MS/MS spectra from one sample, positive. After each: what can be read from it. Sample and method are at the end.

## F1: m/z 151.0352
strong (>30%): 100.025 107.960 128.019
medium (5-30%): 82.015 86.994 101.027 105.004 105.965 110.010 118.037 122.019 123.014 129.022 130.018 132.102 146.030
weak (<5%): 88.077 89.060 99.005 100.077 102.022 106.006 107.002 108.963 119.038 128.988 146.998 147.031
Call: Reads as magnesium adduct ion (MgC5H7N2O2+). Retention time: 0.4 min.

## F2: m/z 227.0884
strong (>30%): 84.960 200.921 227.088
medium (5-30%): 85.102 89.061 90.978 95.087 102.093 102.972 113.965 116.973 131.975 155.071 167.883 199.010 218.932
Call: Reads as inorganic or metal-containing ion. This scan alone may not settle the call. Retention time: 0.4 min.

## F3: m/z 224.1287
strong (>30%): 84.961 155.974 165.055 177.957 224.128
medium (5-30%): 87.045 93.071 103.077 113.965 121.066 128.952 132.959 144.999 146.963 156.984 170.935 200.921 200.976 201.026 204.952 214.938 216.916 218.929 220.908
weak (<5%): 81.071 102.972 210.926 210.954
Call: Ion formula C12H18NO3+; adduct and structure open. This scan alone may not settle the call. Some main peaks are unassigned, so the spectrum may be mixed. Retention time: 0.4 min.

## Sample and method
Species: Homo sapiens
MS platform: Q Exactive
Preparation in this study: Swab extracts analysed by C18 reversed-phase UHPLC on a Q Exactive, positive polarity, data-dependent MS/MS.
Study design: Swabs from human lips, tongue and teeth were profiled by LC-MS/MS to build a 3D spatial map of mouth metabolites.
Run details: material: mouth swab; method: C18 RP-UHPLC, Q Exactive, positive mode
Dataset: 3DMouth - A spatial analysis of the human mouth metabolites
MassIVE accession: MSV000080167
